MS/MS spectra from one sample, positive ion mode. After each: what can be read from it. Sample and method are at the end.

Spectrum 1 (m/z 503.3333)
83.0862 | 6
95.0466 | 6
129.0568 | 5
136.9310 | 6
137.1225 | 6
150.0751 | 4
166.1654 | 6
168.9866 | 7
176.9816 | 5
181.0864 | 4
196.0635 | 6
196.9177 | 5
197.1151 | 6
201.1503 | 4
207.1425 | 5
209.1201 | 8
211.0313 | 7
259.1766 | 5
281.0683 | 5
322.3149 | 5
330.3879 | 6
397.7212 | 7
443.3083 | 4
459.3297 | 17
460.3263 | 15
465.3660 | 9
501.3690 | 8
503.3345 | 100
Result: Mass differences fit HNCO to 460.3263. Fragments with one fitting formula: 83.0862 C6H11+. It comes off at 7.7 min.

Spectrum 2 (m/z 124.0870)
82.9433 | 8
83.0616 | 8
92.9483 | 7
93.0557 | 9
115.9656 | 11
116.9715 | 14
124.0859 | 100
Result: Tentative composition C6H10N3+. It comes off at 7.7 min.

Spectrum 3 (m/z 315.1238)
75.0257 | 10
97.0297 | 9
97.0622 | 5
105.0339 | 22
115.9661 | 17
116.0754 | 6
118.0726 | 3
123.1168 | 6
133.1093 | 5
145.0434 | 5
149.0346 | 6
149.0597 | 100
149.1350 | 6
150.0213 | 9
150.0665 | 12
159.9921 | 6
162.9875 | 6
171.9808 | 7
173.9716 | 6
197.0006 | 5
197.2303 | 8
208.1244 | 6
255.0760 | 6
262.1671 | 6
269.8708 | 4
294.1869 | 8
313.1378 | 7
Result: [M+H]+ of C18H18O5; probably Diethylene glycol dibenzoate, O=C(OCCOCCOC(=O)c1ccccc1)c1ccccc1 or a near isomer. (p = 0.74). It comes off at 7.8 min.
Possible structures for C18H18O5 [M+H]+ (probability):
Diethylene glycol dibenzoate, O=C(OCCOCCOC(=O)c1ccccc1)c1ccccc1, p=0.45
none of these, p=0.55
Peaks:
105.0339: C7H5O+
149.0597: C9H9O2+

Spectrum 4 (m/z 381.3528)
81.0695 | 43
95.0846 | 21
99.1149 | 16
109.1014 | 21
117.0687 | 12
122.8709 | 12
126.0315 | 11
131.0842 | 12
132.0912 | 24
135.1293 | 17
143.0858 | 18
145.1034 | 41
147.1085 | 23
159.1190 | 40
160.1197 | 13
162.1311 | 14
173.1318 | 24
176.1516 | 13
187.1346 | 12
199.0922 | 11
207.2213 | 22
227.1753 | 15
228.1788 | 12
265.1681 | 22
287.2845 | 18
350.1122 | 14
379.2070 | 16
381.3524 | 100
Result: Tentative composition C28H45+. A better scan would help confirm this. Much of the strong signal is not assigned to this ion. It comes off at 7.8 min.

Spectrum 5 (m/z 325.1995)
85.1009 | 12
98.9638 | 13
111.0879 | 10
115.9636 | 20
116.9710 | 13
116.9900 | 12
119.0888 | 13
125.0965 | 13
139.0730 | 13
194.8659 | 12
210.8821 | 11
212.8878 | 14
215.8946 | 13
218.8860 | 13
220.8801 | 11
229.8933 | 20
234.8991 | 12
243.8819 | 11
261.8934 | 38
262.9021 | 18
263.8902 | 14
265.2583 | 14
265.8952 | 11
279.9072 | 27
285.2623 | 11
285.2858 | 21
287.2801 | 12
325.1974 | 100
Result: Fragments with one fitting formula: 125.0965 C8H13O+, 85.1009 C6H13+. It comes off at 7.9 min.

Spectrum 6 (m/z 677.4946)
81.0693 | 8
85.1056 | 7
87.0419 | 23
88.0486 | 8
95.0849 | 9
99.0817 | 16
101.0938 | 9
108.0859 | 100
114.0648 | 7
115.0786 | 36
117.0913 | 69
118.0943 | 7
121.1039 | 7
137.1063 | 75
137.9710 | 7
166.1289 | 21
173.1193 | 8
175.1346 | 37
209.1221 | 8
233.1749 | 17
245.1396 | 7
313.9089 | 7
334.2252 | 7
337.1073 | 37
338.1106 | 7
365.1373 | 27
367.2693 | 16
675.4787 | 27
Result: Fragments with one fitting formula: 117.0913 C6H13O2+. It comes off at 7.9 min.

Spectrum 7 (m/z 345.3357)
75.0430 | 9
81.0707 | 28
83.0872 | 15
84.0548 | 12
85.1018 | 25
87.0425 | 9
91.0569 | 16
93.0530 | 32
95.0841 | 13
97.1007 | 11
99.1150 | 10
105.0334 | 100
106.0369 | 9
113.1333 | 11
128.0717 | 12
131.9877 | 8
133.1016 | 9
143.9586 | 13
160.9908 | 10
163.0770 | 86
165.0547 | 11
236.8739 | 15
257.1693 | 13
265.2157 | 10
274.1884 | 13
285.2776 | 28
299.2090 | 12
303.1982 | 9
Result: Tentative composition C21H45O3+. A better scan would help confirm this. Much of the strong signal is not assigned to this ion. It comes off at 7.9 min.

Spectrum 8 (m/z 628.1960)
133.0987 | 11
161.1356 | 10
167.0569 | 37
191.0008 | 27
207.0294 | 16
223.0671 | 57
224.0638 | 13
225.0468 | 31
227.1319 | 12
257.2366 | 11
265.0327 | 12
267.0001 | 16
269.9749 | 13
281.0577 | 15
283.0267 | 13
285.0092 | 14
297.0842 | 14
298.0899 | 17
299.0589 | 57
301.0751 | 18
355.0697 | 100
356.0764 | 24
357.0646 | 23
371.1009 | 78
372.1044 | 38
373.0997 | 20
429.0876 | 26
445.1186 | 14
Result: Reads as siloxane background ion. (p = 0.95). It comes off at 7.9 min.

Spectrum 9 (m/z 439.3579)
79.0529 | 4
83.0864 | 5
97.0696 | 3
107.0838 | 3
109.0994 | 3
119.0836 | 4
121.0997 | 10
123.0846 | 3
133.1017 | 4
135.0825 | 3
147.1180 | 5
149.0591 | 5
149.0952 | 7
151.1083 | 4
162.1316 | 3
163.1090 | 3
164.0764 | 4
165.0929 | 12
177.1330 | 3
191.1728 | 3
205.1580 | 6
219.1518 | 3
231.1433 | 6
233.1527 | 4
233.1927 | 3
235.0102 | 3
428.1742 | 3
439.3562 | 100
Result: Tentative composition C30H47O2+. It comes off at 8.0 min.

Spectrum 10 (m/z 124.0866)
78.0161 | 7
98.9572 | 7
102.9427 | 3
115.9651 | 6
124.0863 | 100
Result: Reads as inorganic or metal-containing ion. A better scan would help confirm this. (p = 0.73). It comes off at 8.0 min.

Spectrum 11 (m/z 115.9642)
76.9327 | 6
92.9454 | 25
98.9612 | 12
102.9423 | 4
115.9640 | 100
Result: Reads as inorganic or metal-containing ion. (p = 0.65). It comes off at 8.0 min.

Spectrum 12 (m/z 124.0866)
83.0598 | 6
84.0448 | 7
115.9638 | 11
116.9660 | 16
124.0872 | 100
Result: Tentative composition C6H10N3+. A better scan would help confirm this. It comes off at 8.0 min.

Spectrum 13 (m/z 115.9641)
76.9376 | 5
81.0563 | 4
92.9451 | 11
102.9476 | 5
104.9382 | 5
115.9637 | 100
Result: Reads as inorganic or metal-containing ion. (p = 0.65). It comes off at 8.0 min.

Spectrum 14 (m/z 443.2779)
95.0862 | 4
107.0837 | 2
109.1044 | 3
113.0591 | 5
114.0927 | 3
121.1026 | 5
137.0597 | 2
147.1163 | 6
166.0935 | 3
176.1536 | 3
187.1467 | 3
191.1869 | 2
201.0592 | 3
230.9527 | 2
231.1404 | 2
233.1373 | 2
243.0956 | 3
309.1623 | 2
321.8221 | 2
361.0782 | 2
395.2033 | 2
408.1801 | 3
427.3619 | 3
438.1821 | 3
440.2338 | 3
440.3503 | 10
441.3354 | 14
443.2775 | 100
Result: Fragments with one fitting formula: 147.1163 C11H15+, 95.0862 C7H11+. It comes off at 8.0 min.

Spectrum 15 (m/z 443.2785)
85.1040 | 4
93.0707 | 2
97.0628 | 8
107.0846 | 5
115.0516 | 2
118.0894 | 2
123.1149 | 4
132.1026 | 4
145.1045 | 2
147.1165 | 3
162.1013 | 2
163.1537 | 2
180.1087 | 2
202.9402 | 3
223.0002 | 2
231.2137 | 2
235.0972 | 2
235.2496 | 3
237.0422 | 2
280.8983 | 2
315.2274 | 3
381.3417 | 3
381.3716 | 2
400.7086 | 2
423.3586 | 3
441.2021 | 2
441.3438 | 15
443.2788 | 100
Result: Fragments with one fitting formula: 147.1165 C11H15+, 132.1026 C6H14NO2+. It comes off at 8.0 min.

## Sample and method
Organism or sample type: Homo sapiens
Acquired on: maXis
Sample: treatment: antibiotic use: <1 month; clinical group: rotavirus vaccine responder; material: stool; cesarean delivery: No; extract: 90% ethanol
Dataset: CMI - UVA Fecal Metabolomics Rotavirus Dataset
